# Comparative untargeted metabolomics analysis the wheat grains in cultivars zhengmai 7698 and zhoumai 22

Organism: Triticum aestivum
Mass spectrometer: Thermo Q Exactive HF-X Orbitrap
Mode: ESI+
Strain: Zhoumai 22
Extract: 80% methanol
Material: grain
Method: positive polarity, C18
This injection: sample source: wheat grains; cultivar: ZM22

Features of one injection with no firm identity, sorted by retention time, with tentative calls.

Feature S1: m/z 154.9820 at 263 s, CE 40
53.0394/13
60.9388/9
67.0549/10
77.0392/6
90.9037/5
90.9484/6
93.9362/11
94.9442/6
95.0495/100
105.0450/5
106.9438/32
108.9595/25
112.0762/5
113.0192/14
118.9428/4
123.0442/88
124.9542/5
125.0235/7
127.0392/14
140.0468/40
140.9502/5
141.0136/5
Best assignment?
No confident formula. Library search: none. The spectrum may be mixed.

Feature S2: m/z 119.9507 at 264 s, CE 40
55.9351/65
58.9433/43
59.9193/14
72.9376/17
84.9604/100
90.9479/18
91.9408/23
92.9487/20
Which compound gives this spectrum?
Likely inorganic or metal-containing ion. The spectrum may be mixed.

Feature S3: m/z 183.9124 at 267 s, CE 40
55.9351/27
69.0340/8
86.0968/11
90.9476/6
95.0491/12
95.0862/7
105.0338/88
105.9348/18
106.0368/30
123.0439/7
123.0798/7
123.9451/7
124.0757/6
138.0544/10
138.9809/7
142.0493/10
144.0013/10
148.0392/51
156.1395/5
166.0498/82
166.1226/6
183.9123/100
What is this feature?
No confident formula. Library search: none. The spectrum may be mixed.

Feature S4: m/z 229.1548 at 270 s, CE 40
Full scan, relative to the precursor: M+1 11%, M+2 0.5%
58.0659/3 C3H8N+ (loss of C8H13NO3)
59.0737/1
60.0815/3 C3H10N+ protonated trimethylamine
68.0502/1
70.0658/16 C4H8N+ pyrrolinium (proline/pyrrolidine immonium)
114.0552/3 C5H8NO2+ (loss of C6H13NO)
114.0915/1
116.0707/1
124.0759/2 C7H10NO+ (loss of C4H11NO2)
142.0863/24 C7H12NO2+ (loss of C4H9NO)
170.0811/1 C8H12NO3+ (loss of C3H9N)
229.1545/100 C11H21N2O3+ precursor
What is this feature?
Likely Tmap, CC(C(=O)N1CCCC1C(=O)[O-])[N+](C)(C)C (C11H21N2O3, [M]+). Class: Carboxylic acids and derivatives.
Structure candidates for C11H20N2O3 [M]+, most likely first: Tmap, CC(C(=O)N1CCCC1C(=O)[O-])[N+](C)(C)C (71%); other (29%)

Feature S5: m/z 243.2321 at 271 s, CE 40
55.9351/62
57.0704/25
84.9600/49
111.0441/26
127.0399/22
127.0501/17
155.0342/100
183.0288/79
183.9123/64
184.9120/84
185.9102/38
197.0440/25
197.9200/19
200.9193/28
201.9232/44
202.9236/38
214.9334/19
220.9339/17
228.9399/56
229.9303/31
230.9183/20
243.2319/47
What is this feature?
Likely inorganic or metal-containing ion. This scan alone may not settle the call. The spectrum may be mixed.

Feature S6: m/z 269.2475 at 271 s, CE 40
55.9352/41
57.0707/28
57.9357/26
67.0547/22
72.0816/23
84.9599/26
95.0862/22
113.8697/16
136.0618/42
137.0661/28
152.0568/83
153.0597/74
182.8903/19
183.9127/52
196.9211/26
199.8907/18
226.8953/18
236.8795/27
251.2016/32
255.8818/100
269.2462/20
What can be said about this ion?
Small ions: 95.0862 C7H11+, 67.0547 C5H7+. No confident formula. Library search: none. The spectrum may be mixed.

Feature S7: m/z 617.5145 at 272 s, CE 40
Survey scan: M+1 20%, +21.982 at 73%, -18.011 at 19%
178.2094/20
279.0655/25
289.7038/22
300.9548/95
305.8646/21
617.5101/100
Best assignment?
Likely inorganic or metal-containing ion.

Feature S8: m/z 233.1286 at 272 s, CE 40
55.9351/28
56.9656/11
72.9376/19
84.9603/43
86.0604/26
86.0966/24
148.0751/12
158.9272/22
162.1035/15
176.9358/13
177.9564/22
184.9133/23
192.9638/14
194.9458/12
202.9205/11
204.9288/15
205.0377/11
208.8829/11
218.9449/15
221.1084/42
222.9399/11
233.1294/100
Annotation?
Small ions: 86.0966 C5H12N+, 86.0604 C4H8NO+. No confident formula. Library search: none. The spectrum may be mixed.

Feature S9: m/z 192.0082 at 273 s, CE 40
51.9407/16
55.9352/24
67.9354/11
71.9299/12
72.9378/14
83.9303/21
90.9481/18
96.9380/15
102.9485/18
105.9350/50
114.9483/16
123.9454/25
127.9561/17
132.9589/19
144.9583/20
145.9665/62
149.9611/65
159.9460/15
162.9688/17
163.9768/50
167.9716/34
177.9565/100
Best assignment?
Likely inorganic or metal-containing ion. The spectrum may be mixed.

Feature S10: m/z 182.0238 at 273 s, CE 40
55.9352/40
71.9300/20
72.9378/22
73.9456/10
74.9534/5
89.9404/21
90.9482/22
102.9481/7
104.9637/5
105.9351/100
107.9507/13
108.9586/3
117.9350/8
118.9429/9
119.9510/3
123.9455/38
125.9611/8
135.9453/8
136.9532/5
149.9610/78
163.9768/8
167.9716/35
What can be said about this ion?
Likely inorganic or metal-containing ion. The spectrum may be mixed.

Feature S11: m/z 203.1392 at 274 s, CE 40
72.0815/10 C4H10N+ (loss of C5H9NO3)
73.0655/5 C4H9O+ (loss of C5H10N2O2)
84.0814/5 C5H10N+ (loss of C4H9NO3)
86.0970/25 C5H12N+ (loss of C4H7NO3)
90.0551/3
102.0554/22 C4H8NO2+ (loss of C5H11NO)
115.0867/4
130.0653/38
143.1180/58 C7H15N2O+ (loss of C2H4O2)
144.1020/100 C7H14NO2+ (loss of C2H5NO)
154.0974/4
157.0762/94
158.0807/3
158.1176/5 C8H16NO2+ (loss of CH3NO)
161.1074/4
161.1290/4 C7H17N2O2+ (loss of C2H2O)
174.9857/3
185.0721/5
185.9278/5
186.1240/17
186.1490/3
189.0011/13
Which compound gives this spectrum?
Likely formula C9H18N2O3 ([M+H]+, ion C9H19N2O3+). Class: Carboxylic acids and derivatives. The spectrum may be mixed.
Structure candidates for C9H18N2O3 [M+H]+, most likely first: 5-amino-2-(butylamino)-5-oxopentanoic acid, CCCCNC(CCC(N)=O)C(=O)O (15%); other (85%)

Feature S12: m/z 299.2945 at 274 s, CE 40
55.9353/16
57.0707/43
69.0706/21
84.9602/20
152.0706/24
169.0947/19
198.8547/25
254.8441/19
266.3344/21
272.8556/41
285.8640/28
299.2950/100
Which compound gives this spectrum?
Likely formula C19H38O2 ([M+H]+, ion C19H39O2+). The spectrum may be mixed.

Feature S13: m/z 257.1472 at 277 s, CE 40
55.9351/6
57.0705/4
69.0706/4
74.0971/5 C4H12N+ (loss of C6H10NNaO4)
84.0450/10 C4H6NO+ (loss of C6H16NNaO3)
84.0813/43 C5H10N+ (loss of C5H12NNaO4)
84.9602/11
97.0292/4
104.1070/4
108.0442/6 C6H6NO+ (loss of C4H16NNaO3)
109.1021/4
124.0383/4
124.9997/5
125.0711/9 C6H9N2O+ (loss of C4H13NaO3)
129.1023/71 C6H13N2O+ (loss of C4H9NaO3)
130.0492/4
140.0682/100 C5H11NNaO2+ (loss of C5H11NO2)
200.9182/7
215.9971/10
216.0233/29
242.9287/7
257.1495/15 C10H22N2NaO4+ precursor
Annotation?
Ion formula probably C10H22N2NaO4+. This spectrum alone may not be enough to confirm it. The spectrum may be mixed.

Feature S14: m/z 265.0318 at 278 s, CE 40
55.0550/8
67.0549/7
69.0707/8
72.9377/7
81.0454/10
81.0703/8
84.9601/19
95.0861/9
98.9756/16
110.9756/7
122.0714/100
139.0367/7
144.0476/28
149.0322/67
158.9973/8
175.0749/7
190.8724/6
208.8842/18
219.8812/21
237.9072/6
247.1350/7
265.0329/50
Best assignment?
Composition C10H10NaO7+; not identified further. Another ion of the same compound would help confirm this. The spectrum may be mixed.

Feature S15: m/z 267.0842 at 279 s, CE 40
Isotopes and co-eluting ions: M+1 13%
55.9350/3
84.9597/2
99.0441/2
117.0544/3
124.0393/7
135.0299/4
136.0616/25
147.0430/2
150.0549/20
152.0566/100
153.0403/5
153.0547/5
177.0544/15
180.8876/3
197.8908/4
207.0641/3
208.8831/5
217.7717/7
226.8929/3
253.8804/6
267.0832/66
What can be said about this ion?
Small ions: 124.0393 C6H6NO2+. No confident formula. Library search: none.

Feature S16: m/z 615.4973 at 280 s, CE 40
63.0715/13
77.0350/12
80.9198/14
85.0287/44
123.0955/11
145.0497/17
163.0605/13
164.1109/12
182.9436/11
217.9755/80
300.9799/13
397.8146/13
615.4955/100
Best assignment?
Small ions: 163.0605 C6H11O5+, 85.0287 C4H5O2+. No confident formula. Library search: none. The spectrum may be mixed.

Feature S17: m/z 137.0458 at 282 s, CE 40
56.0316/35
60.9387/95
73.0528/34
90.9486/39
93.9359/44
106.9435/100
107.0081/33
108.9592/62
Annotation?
Ion formula probably C5H5N4O+. Much of the strong signal is not assigned to this ion. The spectrum may be mixed.

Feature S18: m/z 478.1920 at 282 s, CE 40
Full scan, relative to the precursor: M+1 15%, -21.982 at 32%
71.0497/20 C4H7O+
85.0289/22 C4H5O2+
108.0810/71 C7H10N+
124.0757/11 C7H10NO+
136.0757/20 C8H10NO+
152.0703/75 C8H10NO2+
170.0811/14 C8H12NO3+
300.9549/11
314.1234/28 C14H20NO7+ (loss of C6H12O5)
332.1336/97 C14H22NO8+ (loss of C6H10O4)
351.2577/6
434.2592/9
478.1927/100 C20H32NO12+ precursor
Best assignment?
Likely formula C20H31NO12 ([M+H]+, ion C20H32NO12+).

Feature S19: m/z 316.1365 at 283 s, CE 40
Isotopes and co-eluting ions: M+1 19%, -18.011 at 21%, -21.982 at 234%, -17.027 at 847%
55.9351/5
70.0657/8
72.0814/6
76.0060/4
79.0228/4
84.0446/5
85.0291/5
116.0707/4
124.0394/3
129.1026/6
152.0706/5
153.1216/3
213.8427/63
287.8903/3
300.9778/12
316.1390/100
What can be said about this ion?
Composition C12H23NNaO7+; not identified further. Another ion of the same compound would help confirm this.

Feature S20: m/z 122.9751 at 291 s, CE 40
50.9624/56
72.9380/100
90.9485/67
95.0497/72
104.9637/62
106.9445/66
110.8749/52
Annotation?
Likely inorganic or metal-containing ion. The spectrum may be mixed.

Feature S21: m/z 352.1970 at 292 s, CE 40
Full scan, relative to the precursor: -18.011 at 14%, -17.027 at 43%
69.0341/8 C4H5O+
70.0659/14 C4H8N+
73.0291/6 C3H5O2+
84.0450/7 C4H6NO+
85.0289/14 C4H5O2+
97.0287/7 C5H5O2+
98.9756/15
110.0714/6
126.1278/19 C8H16N+
136.0758/10 C8H10NO+
144.1380/52 C8H18NO+
172.1329/9 C9H18NO2+ (loss of C6H12O6)
182.0809/7 C9H12NO3+ (loss of C6H18O5)
190.1438/100 C9H20NO3+ (loss of C6H10O5)
207.0657/11
219.0177/10
234.9905/7
235.9918/6
236.9912/13
289.0589/7
300.9739/24
352.1954/17 C15H30NO8+ precursor
Which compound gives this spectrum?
Ion formula probably C15H30NO8+.

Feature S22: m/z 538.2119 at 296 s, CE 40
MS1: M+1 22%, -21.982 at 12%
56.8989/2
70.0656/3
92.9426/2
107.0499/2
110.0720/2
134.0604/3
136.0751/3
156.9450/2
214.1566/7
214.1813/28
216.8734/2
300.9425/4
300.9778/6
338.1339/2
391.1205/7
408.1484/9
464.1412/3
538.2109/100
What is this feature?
Small ions: 107.0499 C7H7O+, 70.0656 C4H8N+. No confident formula. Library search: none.
